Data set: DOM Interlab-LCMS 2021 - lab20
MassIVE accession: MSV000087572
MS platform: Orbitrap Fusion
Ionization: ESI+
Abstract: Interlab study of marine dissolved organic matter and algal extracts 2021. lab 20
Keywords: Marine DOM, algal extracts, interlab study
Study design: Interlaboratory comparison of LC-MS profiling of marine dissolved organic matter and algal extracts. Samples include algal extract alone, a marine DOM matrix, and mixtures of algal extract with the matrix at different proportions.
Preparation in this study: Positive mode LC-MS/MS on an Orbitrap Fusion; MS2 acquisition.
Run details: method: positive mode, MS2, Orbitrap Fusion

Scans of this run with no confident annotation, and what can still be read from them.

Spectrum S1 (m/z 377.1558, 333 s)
#1 197.0938   8 (C14H13O+ (loss of C6H12O6))
#2 211.1092   11 (C15H15O+ (loss of C5H10O6))
#3 215.1038   10 (C14H15O2+ (loss of C6H10O5))
#4 225.1245   9 (C16H17O+ (loss of C4H8O6))
#5 229.1195   13 (C15H17O2+ (loss of C5H8O5))
#6 239.1035   10 (C16H15O2+ (loss of C4H10O5))
#7 243.0983   11 (C15H15O3+ (loss of C5H10O4))
#8 243.1348   10 (C16H19O2+ (loss of C4H6O5))
#9 253.1187   10 (C17H17O2+ (loss of C3H8O5))
#10 257.1136   18 (C16H17O3+ (loss of C4H8O4))
#11 267.0983   9 (C17H15O3+ (loss of C3H10O4))
#12 271.0927   10 (C16H15O4+ (loss of C4H10O3))
#13 271.1293   17 (C17H19O3+ (loss of C3H6O4))
#14 281.1140   9 (C18H17O3+ (loss of C2H8O4))
#15 285.1077   15 (C17H17O4+ (loss of C3H8O3))
#16 285.1452   12 (C18H21O3+ (loss of C2H4O4))
#17 299.1238   25 (C18H19O4+ (loss of C2H6O3))
#18 299.1601   9 (C19H23O3+ (loss of CH2O4))
#19 303.1175   9
#20 313.1390   13 (C19H21O4+ (loss of CH2O2 + H2O))
#21 317.1322   17
#22 327.1188   13 (C19H19O5+ (loss of CH6O2))
#23 331.1497   17 (C19H23O5+ (loss of CH2O2))
#24 345.1304   19 (C19H21O6+ (loss of CH4O))
#25 359.1439   20 (C20H23O6+ (loss of H2O))
#26 359.1812   12
#27 359.2289   35
#28 377.1541   100 (C20H25O7+ precursor)
Identity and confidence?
Ion C20H25O7+, likely [M+H]+ of C20H24O7; structure open. (p = 0.84)

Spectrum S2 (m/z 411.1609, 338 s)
#1 227.1039   19 (C15H15O2+ (loss of C5H12O7))
#2 231.0988   23 (C14H15O3+ (loss of C6H12O6))
#3 241.0830   17
#4 245.1142   28 (C15H17O3+ (loss of C5H10O6))
#5 255.0985   22
#6 259.0934   23 (C15H15O4+ (loss of C5H12O5))
#7 273.1089   37 (C16H17O4+ (loss of C4H10O5))
#8 287.0877   18
#9 287.1244   27 (C17H19O4+ (loss of C3H8O5))
#10 291.1192   22 (C16H19O5+ (loss of C4H8O4))
#11 301.1032   38 (C17H17O5+ (loss of C3H10O4))
#12 301.1394   20 (C18H21O4+ (loss of C2H6O5))
#13 305.1342   23 (C17H21O5+ (loss of C3H6O4))
#14 315.1191   28 (C18H19O5+ (loss of C2H8O4))
#15 315.1544   18 (C19H23O4+ (loss of CH4O5))
#16 319.1132   30 (C17H19O6+ (loss of C3H8O3))
#17 329.0978   19 (C18H17O6+ (loss of C2H10O3))
#18 333.1292   46 (C18H21O6+ (loss of C2H6O3))
#19 347.1078   20 (C18H19O7+ (loss of C2H8O2))
#20 347.1442   18 (C19H23O6+ (loss of CH2O2 + H2O))
#21 351.1386   28 (C18H23O7+ (loss of C2H4O2))
#22 361.1241   41 (C19H21O7+ (loss of CH6O2))
#23 361.1606   20
#24 379.1332   44 (C19H23O8+ (loss of CH4O))
#25 393.1501   28 (C20H25O8+ (loss of H2O))
#26 393.1861   17
#27 393.2700   47
#28 411.1583   100 (C20H27O9+ precursor)
Which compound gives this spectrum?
Ion C20H27O9+, likely [M+H]+ of C20H26O9; structure open. (p = 0.94)

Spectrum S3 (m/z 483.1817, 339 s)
#1 285.1084   16 (C17H17O4+ (loss of C6H14O7))
#2 299.1247   17 (C18H19O4+ (loss of C5H12O7))
#3 313.1032   20
#4 327.1189   24
#5 331.1134   19 (C18H19O6+ (loss of C5H12O5))
#6 345.1292   27 (C19H21O6+ (loss of C4H10O5))
#7 355.1136   19 (C20H19O6+ (loss of C3H12O5))
#8 359.1085   17
#9 359.1443   17 (C20H23O6+ (loss of C3H8O5))
#10 373.1237   29 (C20H21O7+ (loss of C3H10O4))
#11 373.1603   17 (C21H25O6+ (loss of C2H6O5))
#12 387.1396   25 (C21H23O7+ (loss of C2H8O4))
#13 387.1758   17 (C22H27O6+ (loss of CH4O5))
#14 391.1346   27 (C20H23O8+ (loss of C3H8O3))
#15 401.1187   21 (C21H21O8+ (loss of C2H10O3))
#16 405.1503   42 (C21H25O8+ (loss of C2H6O3))
#17 415.1339   21 (C22H23O8+ (loss of CH8O3))
#18 415.1704   17
#19 419.1298   20 (C21H23O9+ (loss of C2H8O2))
#20 419.1656   17 (C22H27O8+ (loss of CH2O2 + H2O))
#21 423.1611   17 (C21H27O9+ (loss of C2H4O2))
#22 433.1451   37 (C22H25O9+ (loss of CH6O2))
#23 433.1811   16
#24 447.1649   15
#25 447.1969   15
#26 451.1561   33 (C22H27O10+ (loss of CH4O))
#27 465.1716   25 (C23H29O10+ (loss of H2O))
#28 483.1791   100 (C23H31O11+ precursor)
Annotation?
Ion C23H31O11+, likely [M+H]+ of C23H30O11; structure open. (p = 0.85)

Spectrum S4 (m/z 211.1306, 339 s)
#1 121.0634   18 (C8H9O+ (loss of C4H10O2))
#2 121.0997   13 (C9H13+ (loss of C3H6O3))
#3 123.0426   9 (C7H7O2+ (loss of C5H12O))
#4 123.0790   32 (C8H11O+ (loss of C4H8O2))
#5 123.1154   16 (C9H15+ (loss of C3H4O3))
#6 133.0633   12 (C9H9O+ (loss of C3H10O2))
#7 133.0996   48 (C10H13+ (loss of C2H6O3))
#8 135.0788   27 (C9H11O+ (loss of C3H8O2))
#9 137.0580   26 (C8H9O2+ (loss of C4H10O))
#10 137.0944   100 (C9H13O+ (loss of C3H6O2))
#11 143.0838   7 (C11H11+ (loss of CH8O3))
#12 147.0786   8 (C10H11O+ (loss of C2H8O2))
#13 147.1149   15 (C11H15+ (loss of CH2O2 + H2O))
#14 151.0374   8
#15 151.0735   49 (C9H11O2+ (loss of C3H8O))
#16 151.1098   66 (C10H15O+ (loss of C2H4O2))
#17 155.0837   6
#18 161.0579   6
#19 161.0942   26 (C11H13O+ (loss of CH6O2))
#20 165.0890   19 (C10H13O2+ (loss of C2H6O))
#21 165.1254   14 (C11H17O+ (loss of CH2O2))
#22 175.1093   11 (C12H15O+ (loss of 2 H2O))
#23 179.0318   7
#24 179.0681   17
#25 179.1044   74 (C11H15O2+ (loss of CH4O))
#26 193.0836   8
#27 193.1198   24 (C12H17O2+ (loss of H2O))
#28 211.1302   24 (C12H19O3+ precursor)
Identity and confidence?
Composition C12H19O3+; not identified further. A better scan would help confirm this. (p = 0.97)

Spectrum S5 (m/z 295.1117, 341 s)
#1 131.0839   2 (C10H11+ (loss of C3H9NaO6))
#2 133.0995   2 (C10H13+ (loss of C3H7NaO6))
#3 147.0786   3 (C10H11O+ (loss of C3H9NaO5))
#4 148.1102   5
#5 157.0993   2 (C12H13+ (loss of CH7NaO6))
#6 161.0577   2 (C10H9O2+ (loss of C3H11NaO4))
#7 161.0941   3 (C11H13O+ (loss of C2H7NaO5))
#8 171.1149   2
#9 175.0732   5 (C11H11O2+ (loss of C2H9NaO4))
#10 175.1095   3 (C12H15O+ (loss of CH5NaO5))
#11 189.0887   4 (C12H13O2+ (loss of CH7NaO4))
#12 189.1250   2
#13 193.0832   2 (C11H13O3+ (loss of C2H7NaO3))
#14 203.0678   4 (C12H11O3+ (loss of CH9NaO3))
#15 203.1041   4 (C13H15O2+ (loss of H5NaO4))
#16 207.0990   2 (C12H15O3+ (loss of CH5NaO3))
#17 217.0833   4 (C13H13O3+ (loss of H7NaO3))
#18 217.1197   4
#19 221.0783   2 (C12H13O4+ (loss of CH7NaO2))
#20 221.1145   2 (C13H17O3+ (loss of H3NaO3))
#21 235.0936   5 (C13H15O4+ (loss of H5NaO2))
#22 235.1297   4
#23 245.1144   3
#24 249.1087   2
#25 263.0870   3
#26 263.1233   4
#27 277.1396   3
#28 295.1117   100 (C13H20NaO6+ precursor)
Which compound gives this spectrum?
Best ion formula, uncertain: C13H20NaO6+. This ion alone may not settle the call. (p = 0.89)

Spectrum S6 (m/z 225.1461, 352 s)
#1 121.0998   52 (C9H13+ (loss of C4H8O3))
#2 123.0426   12 (C7H7O2+ (loss of C6H14O))
#3 123.0790   37 (C8H11O+ (loss of C5H10O2))
#4 123.1154   12 (C9H15+ (loss of C4H6O3))
#5 133.0633   19
#6 133.0996   20 (C10H13+ (loss of C3H8O3))
#7 137.0580   29 (C8H9O2+ (loss of C5H12O))
#8 137.0944   38 (C9H13O+ (loss of C4H8O2))
#9 147.0786   39 (C10H11O+ (loss of C3H10O2))
#10 147.1150   43 (C11H15+ (loss of C2H6O3))
#11 149.0943   39 (C10H13O+ (loss of C3H8O2))
#12 151.0735   35 (C9H11O2+ (loss of C4H10O))
#13 151.1099   14 (C10H15O+ (loss of C3H6O2))
#14 161.0942   15 (C11H13O+ (loss of C2H8O2))
#15 161.1306   28 (C12H17+ (loss of CH2O2 + H2O))
#16 165.0527   25
#17 165.0723   19
#18 165.0890   100 (C10H13O2+ (loss of C3H8O))
#19 165.1254   30 (C11H17O+ (loss of C2H4O2))
#20 175.0731   13
#21 179.1044   20 (C11H15O2+ (loss of C2H6O))
#22 179.1407   14 (C12H19O+ (loss of CH2O2))
#23 189.1250   23 (C13H17O+ (loss of 2 H2O))
#24 193.0835   69
#25 197.1511   19 (C12H21O2+ (loss of CO))
#26 207.0989   19
#27 207.1353   46 (C13H19O2+ (loss of H2O))
#28 225.1456   47 (C13H21O3+ precursor)
What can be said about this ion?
Ion C13H21O3+, likely [M+H]+ of C13H20O3; structure open. (p = 0.85)

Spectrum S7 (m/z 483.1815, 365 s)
#1 285.1086   16 (C17H17O4+ (loss of C6H14O7))
#2 313.1038   19
#3 327.1191   15
#4 331.1136   17 (C18H19O6+ (loss of C5H12O5))
#5 341.0983   16
#6 341.1344   16 (C20H21O5+ (loss of C3H10O6))
#7 345.1289   20 (C19H21O6+ (loss of C4H10O5))
#8 355.1132   17 (C20H19O6+ (loss of C3H12O5))
#9 355.1505   15 (C21H23O5+ (loss of C2H8O6))
#10 359.1082   16
#11 359.1445   17 (C20H23O6+ (loss of C3H8O5))
#12 373.1237   29 (C20H21O7+ (loss of C3H10O4))
#13 387.1395   22 (C21H23O7+ (loss of C2H8O4))
#14 387.1758   16 (C22H27O6+ (loss of CH4O5))
#15 391.1347   24 (C20H23O8+ (loss of C3H8O3))
#16 401.1188   14 (C21H21O8+ (loss of C2H10O3))
#17 401.1552   14 (C22H25O7+ (loss of CH6O4))
#18 405.1500   32 (C21H25O8+ (loss of C2H6O3))
#19 415.1704   17
#20 419.1294   20 (C21H23O9+ (loss of C2H8O2))
#21 419.1654   17 (C22H27O8+ (loss of CH2O2 + H2O))
#22 423.1604   19 (C21H27O9+ (loss of C2H4O2))
#23 433.1448   32 (C22H25O9+ (loss of CH6O2))
#24 433.1807   23
#25 451.1554   31 (C22H27O10+ (loss of CH4O))
#26 465.1703   20 (C23H29O10+ (loss of H2O))
#27 465.2077   14
#28 483.1790   100 (C23H31O11+ precursor)
Which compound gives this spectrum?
Ion C23H31O11+, likely [M+H]+ of C23H30O11; structure open. (p = 0.84)

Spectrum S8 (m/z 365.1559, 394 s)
#1 185.0938   12 (C13H13O+ (loss of C6H12O6))
#2 199.1094   18 (C14H15O+ (loss of C5H10O6))
#3 203.1042   12 (C13H15O2+ (loss of C6H10O5))
#4 213.0884   17 (C14H13O2+ (loss of C5H12O5))
#5 217.1196   14 (C14H17O2+ (loss of C5H8O5))
#6 227.1039   20 (C15H15O2+ (loss of C4H10O5))
#7 231.0986   14 (C14H15O3+ (loss of C5H10O4))
#8 231.1353   12 (C15H19O2+ (loss of C4H6O5))
#9 241.1194   16 (C16H17O2+ (loss of C3H8O5))
#10 245.1142   27 (C15H17O3+ (loss of C4H8O4))
#11 255.0985   17 (C16H15O3+ (loss of C3H10O4))
#12 259.1295   21 (C16H19O3+ (loss of C3H6O4))
#13 269.1139   12 (C17H17O3+ (loss of C2H8O4))
#14 273.1086   22 (C16H17O4+ (loss of C3H8O3))
#15 273.1455   11 (C17H21O3+ (loss of C2H4O4))
#16 287.1246   29 (C17H19O4+ (loss of C2H6O3))
#17 287.1606   17 (C18H23O3+ (loss of CH2O4))
#18 291.1192   13 (C16H19O5+ (loss of C3H6O2))
#19 301.1394   11 (C18H21O4+ (loss of CH2O2 + H2O))
#20 305.1344   24 (C17H21O5+ (loss of C2H4O2))
#21 315.1194   15 (C18H19O5+ (loss of CH6O2))
#22 315.1550   12
#23 319.1501   14 (C18H23O5+ (loss of CH2O2))
#24 333.1280   28
#25 333.1635   12
#26 347.1447   17 (C19H23O6+ (loss of H2O))
#27 347.1805   15
#28 365.1536   100 (C19H25O7+ precursor)
Identity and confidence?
Ion C19H25O7+, likely [M+H]+ of C19H24O7; structure open. (p = 0.86)

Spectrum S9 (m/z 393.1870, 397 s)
#1 137.0442   38
#2 227.1039   24 (C15H15O2+ (loss of C6H14O5))
#3 241.1192   23 (C16H17O2+ (loss of C5H12O5))
#4 255.0987   25
#5 255.1348   28 (C17H19O2+ (loss of C4H10O5))
#6 269.1142   19
#7 273.1089   23 (C16H17O4+ (loss of C5H12O3))
#8 273.1449   22 (C17H21O3+ (loss of C4H8O4))
#9 283.0934   18
#10 283.1296   24 (C18H19O3+ (loss of C3H10O4))
#11 287.1244   22 (C17H19O4+ (loss of C4H10O3))
#12 287.1609   20 (C18H23O3+ (loss of C3H6O4))
#13 297.1447   21 (C19H21O3+ (loss of C2H8O4))
#14 301.1034   22
#15 301.1395   28 (C18H21O4+ (loss of C3H8O3))
#16 315.1196   27 (C18H19O5+ (loss of C3H10O2))
#17 315.1552   45 (C19H23O4+ (loss of C2H6O3))
#18 329.1342   17 (C19H21O5+ (loss of C2H8O2))
#19 333.1287   23 (C18H21O6+ (loss of C3H8O))
#20 333.1650   28 (C19H25O5+ (loss of C2H4O2))
#21 343.1143   18
#22 343.1501   38 (C20H23O5+ (loss of CH6O2))
#23 361.1240   30
#24 361.1606   45 (C20H25O6+ (loss of CH4O))
#25 361.1832   21
#26 375.1396   17
#27 375.1761   33 (C21H27O6+ (loss of H2O))
#28 393.1846   100 (C21H29O7+ precursor)
Which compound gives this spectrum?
Ion C21H29O7+, likely [M+H]+ of C21H28O7; structure open. (p = 0.77)

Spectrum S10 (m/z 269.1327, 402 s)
#1 121.0634   9 (C8H9O+ (loss of C4H13NaO4))
#2 121.0998   11 (C9H13+ (loss of C3H9NaO5))
#3 123.0789   7 (C8H11O+ (loss of C4H11NaO4))
#4 131.0839   14 (C10H11+ (loss of C2H11NaO5))
#5 133.0994   7 (C10H13+ (loss of C2H9NaO5))
#6 135.0787   15 (C9H11O+ (loss of C3H11NaO4))
#7 145.0994   15 (C11H13+ (loss of CH9NaO5))
#8 149.0579   10 (C9H9O2+ (loss of C3H13NaO3))
#9 149.0942   25 (C10H13O+ (loss of C2H9NaO4))
#10 159.0784   10 (C11H11O+ (loss of CH11NaO4))
#11 163.0733   10 (C10H11O2+ (loss of C2H11NaO3))
#12 163.1098   14 (C11H15O+ (loss of CH7NaO4))
#13 167.0682   9 (C9H11O3+ (loss of C3H11NaO2))
#14 173.0939   15 (C12H13O+ (loss of H9NaO4))
#15 177.0526   10
#16 177.0888   31 (C11H13O2+ (loss of CH9NaO3))
#17 181.1201   7 (C11H17O2+ (loss of CH5NaO3))
#18 191.1042   25 (C12H15O2+ (loss of H7NaO3))
#19 195.0992   14 (C11H15O3+ (loss of CH7NaO2))
#20 205.0833   8
#21 209.0799   7
#22 209.1146   27 (C12H17O3+ (loss of H5NaO2))
#23 219.0988   16
#24 223.1301   9
#25 233.1507   7
#26 237.1091   22
#27 251.1250   9
#28 269.1329   100 (C12H22NaO5+ precursor)
What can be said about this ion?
Best ion formula, uncertain: C12H22NaO5+. This spectrum alone may not be enough to confirm it. (p = 0.73)

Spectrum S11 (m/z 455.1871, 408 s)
#1 257.1141   40 (C16H17O3+ (loss of C6H14O7))
#2 271.1299   32 (C17H19O3+ (loss of C5H12O7))
#3 275.1248   34 (C16H19O4+ (loss of C6H12O6))
#4 285.1087   65
#5 299.1244   56
#6 303.1192   63 (C17H19O5+ (loss of C5H12O5))
#7 313.1034   37
#8 313.1397   33 (C19H21O4+ (loss of C3H10O6))
#9 317.1346   70 (C18H21O5+ (loss of C4H10O5))
#10 327.1191   41 (C19H19O5+ (loss of C3H12O5))
#11 331.1138   50
#12 331.1496   50 (C19H23O5+ (loss of C3H8O5))
#13 345.1293   100 (C19H21O6+ (loss of C3H10O4))
#14 345.1651   51 (C20H25O5+ (loss of C2H6O5))
#15 359.1441   47 (C20H23O6+ (loss of C2H8O4))
#16 363.1390   79 (C19H23O7+ (loss of C3H8O3))
#17 373.1239   52 (C20H21O7+ (loss of C2H10O3))
#18 373.1600   37 (C21H25O6+ (loss of CH6O4))
#19 377.1546   78 (C20H25O7+ (loss of C2H6O3))
#20 381.1499   34 (C19H25O8+ (loss of C3H6O2))
#21 391.1345   58 (C20H23O8+ (loss of C2H8O2))
#22 391.1706   34 (C21H27O7+ (loss of CH2O2 + H2O))
#23 395.1642   40 (C20H27O8+ (loss of C2H4O2))
#24 405.1500   75 (C21H25O8+ (loss of CH6O2))
#25 405.1860   32
#26 423.1603   75 (C21H27O9+ (loss of CH4O))
#27 437.1767   45 (C22H29O9+ (loss of H2O))
#28 455.1845   77 (C22H31O10+ precursor)
Best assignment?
Ion C22H31O10+, likely [M+H]+ of C22H30O10; structure open. (p = 0.80)

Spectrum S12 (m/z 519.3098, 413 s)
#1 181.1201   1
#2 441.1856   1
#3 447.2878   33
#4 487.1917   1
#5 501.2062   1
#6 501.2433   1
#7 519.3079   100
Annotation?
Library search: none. Candidate ion formulas, none certain: C30H47O5S+, score 0.13.

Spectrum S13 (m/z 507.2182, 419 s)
#1 323.1602   5 (C21H23O3+ (loss of C5H12O7))
#2 337.1402   6
#3 351.1551   6
#4 365.1340   5
#5 369.1660   8 (C22H25O5+ (loss of C4H10O5))
#6 379.1497   7 (C23H23O5+ (loss of C3H12O5))
#7 383.1803   5 (C23H27O5+ (loss of C3H8O5))
#8 397.1599   11 (C23H25O6+ (loss of C3H10O4))
#9 401.1911   6 (C23H29O6+ (loss of C3H6O4))
#10 411.1758   8 (C24H27O6+ (loss of C2H8O4))
#11 415.1342   6
#12 415.1706   9 (C23H27O7+ (loss of C3H8O3))
#13 425.1550   7 (C24H25O7+ (loss of C2H10O3))
#14 429.1496   6 (C23H25O8+ (loss of C3H10O2))
#15 429.1863   13 (C24H29O7+ (loss of C2H6O3))
#16 433.1804   5 (C23H29O8+ (loss of C3H6O2))
#17 439.1704   5 (C25H27O7+ (loss of CH8O3))
#18 443.1654   8 (C24H27O8+ (loss of C2H8O2))
#19 447.1663   6
#20 447.1969   5 (C24H31O8+ (loss of C2H4O2))
#21 457.1807   12 (C25H29O8+ (loss of CH6O2))
#22 457.2173   6
#23 471.2308   5
#24 475.1535   9
#25 475.1913   17 (C25H31O9+ (loss of CH4O))
#26 489.2067   14 (C26H33O9+ (loss of H2O))
#27 489.2425   8
#28 507.2154   100 (C26H35O10+ precursor)
Annotation?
Best ion formula, uncertain: C26H35O10+. (p = 0.72)

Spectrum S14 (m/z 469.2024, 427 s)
#1 271.1295   36 (C17H19O3+ (loss of C6H14O7))
#2 285.1086   40
#3 299.1242   60
#4 313.1035   37
#5 313.1394   47
#6 317.1338   53 (C18H21O5+ (loss of C5H12O5))
#7 327.1194   47
#8 331.1139   42
#9 331.1494   52 (C19H23O5+ (loss of C4H10O5))
#10 341.1337   50 (C20H21O5+ (loss of C3H12O5))
#11 345.1279   61
#12 359.1444   100 (C20H23O6+ (loss of C3H10O4))
#13 363.1379   35
#14 373.1224   35 (C20H21O7+ (loss of C3H12O3))
#15 373.1601   40 (C21H25O6+ (loss of C2H8O4))
#16 377.1160   32
#17 377.1543   71 (C20H25O7+ (loss of C3H8O3))
#18 387.1394   73 (C21H23O7+ (loss of C2H10O3))
#19 391.1707   88 (C21H27O7+ (loss of C2H6O3))
#20 395.1658   39 (C20H27O8+ (loss of C3H6O2))
#21 405.1501   71 (C21H25O8+ (loss of C2H8O2))
#22 409.1771   34
#23 419.1653   77 (C22H27O8+ (loss of CH6O2))
#24 419.2017   35
#25 437.1436   44
#26 437.1763   78 (C22H29O9+ (loss of CH4O))
#27 451.1918   42 (C23H31O9+ (loss of H2O))
#28 469.2064   54 (C23H33O10+ precursor)
What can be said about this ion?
Ion C23H33O10+, likely [M+H]+ of C23H32O10; structure open. (p = 0.82)

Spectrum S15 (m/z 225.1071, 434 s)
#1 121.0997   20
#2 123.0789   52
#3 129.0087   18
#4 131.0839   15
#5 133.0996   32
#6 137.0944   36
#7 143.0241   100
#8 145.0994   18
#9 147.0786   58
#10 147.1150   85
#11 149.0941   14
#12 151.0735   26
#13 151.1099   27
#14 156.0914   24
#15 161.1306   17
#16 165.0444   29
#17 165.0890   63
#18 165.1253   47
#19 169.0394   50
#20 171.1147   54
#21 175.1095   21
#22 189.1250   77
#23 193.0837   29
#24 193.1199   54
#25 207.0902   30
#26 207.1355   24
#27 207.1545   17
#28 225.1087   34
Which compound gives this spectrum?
Composition C10H18NaO4+; not identified further. This ion alone may not settle the call.

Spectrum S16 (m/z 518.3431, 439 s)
#1 126.0532   1 (C6H8NO2+)
#2 158.0790   1 (C7H12NO3+)
#3 186.0735   2 (C8H12NO4+)
#4 218.0997   11 (C9H16NO5+)
#5 349.1239   2
#6 377.1192   1
#7 391.1339   1
#8 405.1514   1
#9 409.1451   2
#10 409.1811   1
#11 419.1656   1
#12 423.1609   1
#13 437.1385   2
#14 437.1746   2
#15 441.1709   1
#16 451.1549   2
#17 451.1911   2
#18 469.1655   2
#19 469.2019   1
#20 477.1316   1
#21 477.1676   5
#22 477.2045   3
#23 482.3217   2 (C30H44NO4+ (loss of 2 H2O))
#24 483.2176   2
#25 486.1747   2
#26 486.2119   2
#27 500.3315   18 (C30H46NO5+ (loss of H2O))
#28 518.3419   100 (C30H48NO6+ precursor)
Best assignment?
Best ion formula, uncertain: C30H48NO6+. (p = 0.59)

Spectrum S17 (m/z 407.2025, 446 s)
#1 223.0935   12 (C12H15O4+ (loss of C10H16O3))
#2 227.1041   12 (C15H15O2+ (loss of C7H16O5))
#3 241.1193   13 (C16H17O2+ (loss of C6H14O5))
#4 255.0984   12
#5 255.1349   14 (C17H19O2+ (loss of C5H12O5))
#6 269.1140   18
#7 269.1503   18 (C18H21O2+ (loss of C4H10O5))
#8 273.1451   12 (C17H21O3+ (loss of C5H10O4))
#9 283.1296   13
#10 287.1240   14 (C17H19O4+ (loss of C5H12O3))
#11 287.1609   15 (C18H23O3+ (loss of C4H8O4))
#12 297.1089   14
#13 297.1451   20 (C19H21O3+ (loss of C3H10O4))
#14 301.1397   15 (C18H21O4+ (loss of C4H10O3))
#15 315.1190   19
#16 315.1550   24 (C19H23O4+ (loss of C3H8O3))
#17 329.1348   19 (C19H21O5+ (loss of C3H10O2))
#18 329.1707   24 (C20H25O4+ (loss of C2H6O3))
#19 343.1501   23 (C20H23O5+ (loss of C2H8O2))
#20 347.1448   21 (C19H23O6+ (loss of C3H8O))
#21 347.1811   54 (C20H27O5+ (loss of C2H4O2))
#22 357.1652   22 (C21H25O5+ (loss of CH6O2))
#23 361.1967   12 (C21H29O5+ (loss of CH2O2))
#24 375.1391   26
#25 375.1757   31 (C21H27O6+ (loss of CH4O))
#26 389.1549   13
#27 389.1912   17 (C22H29O6+ (loss of H2O))
#28 407.1995   100 (C22H31O7+ precursor)
What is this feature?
Ion C22H31O7+, likely [M+H]+ of C22H30O7; structure open. (p = 0.85)

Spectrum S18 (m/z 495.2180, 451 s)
#1 311.1248   7
#2 325.1393   12
#3 339.1551   9
#4 343.1499   9 (C20H23O5+ (loss of C5H12O5))
#5 353.1335   11
#6 357.1295   7
#7 357.1654   11 (C21H25O5+ (loss of C4H10O5))
#8 367.1504   8 (C22H23O5+ (loss of C3H12O5))
#9 371.1452   12
#10 371.1808   7 (C22H27O5+ (loss of C3H8O5))
#11 385.1595   17 (C22H25O6+ (loss of C3H10O4))
#12 385.1958   7 (C23H29O5+ (loss of C2H6O5))
#13 389.1551   8 (C21H25O7+ (loss of C4H10O3))
#14 399.1761   10 (C23H27O6+ (loss of C2H8O4))
#15 403.1345   8
#16 403.1708   15 (C22H27O7+ (loss of C3H8O3))
#17 413.1549   11 (C23H25O7+ (loss of C2H10O3))
#18 417.1853   16 (C23H29O7+ (loss of C2H6O3))
#19 421.1811   9 (C22H29O8+ (loss of C3H6O2))
#20 427.1704   7 (C24H27O7+ (loss of CH8O3))
#21 431.1649   13 (C23H27O8+ (loss of C2H8O2))
#22 435.1970   9 (C23H31O8+ (loss of C2H4O2))
#23 445.1805   18 (C24H29O8+ (loss of CH6O2))
#24 445.2173   8
#25 463.1540   13
#26 463.1911   26 (C24H31O9+ (loss of CH4O))
#27 477.2042   18
#28 495.2151   100 (C25H35O10+ precursor)
Annotation?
Best ion formula, uncertain: C25H35O10+. This ion alone may not settle the call. (p = 0.85)

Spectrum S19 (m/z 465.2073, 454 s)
#1 295.1301   6
#2 309.1452   6
#3 313.1398   8 (C19H21O4+ (loss of C5H12O5))
#4 323.1243   5
#5 327.1552   10 (C20H23O4+ (loss of C4H10O5))
#6 337.1402   5 (C21H21O4+ (loss of C3H12O5))
#7 341.1345   6
#8 341.1709   5 (C21H25O4+ (loss of C3H8O5))
#9 345.1653   6 (C20H25O5+ (loss of C4H8O4))
#10 355.1498   12 (C21H23O5+ (loss of C3H10O4))
#11 359.1443   6 (C20H23O6+ (loss of C4H10O3))
#12 369.1650   9 (C22H25O5+ (loss of C2H8O4))
#13 373.1596   10 (C21H25O6+ (loss of C3H8O3))
#14 383.1445   6 (C22H23O6+ (loss of C2H10O3))
#15 387.1761   14 (C22H27O6+ (loss of C2H6O3))
#16 391.1708   6 (C21H27O7+ (loss of C3H6O2))
#17 397.1601   6 (C23H25O6+ (loss of CH8O3))
#18 401.1553   7 (C22H25O7+ (loss of C2H8O2))
#19 405.1498   6 (C21H25O8+ (loss of C3H8O))
#20 405.1866   8 (C22H29O7+ (loss of C2H4O2))
#21 415.1706   12 (C23H27O7+ (loss of CH6O2))
#22 415.2066   6
#23 433.1442   7
#24 433.1810   17 (C23H29O8+ (loss of CH4O))
#25 433.2173   5
#26 447.1962   10 (C24H31O8+ (loss of H2O))
#27 447.2332   6
#28 465.2045   100 (C24H33O9+ precursor)
Identity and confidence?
Ion C24H33O9+, likely [M+H]+ of C24H32O9; structure open. (p = 0.86)
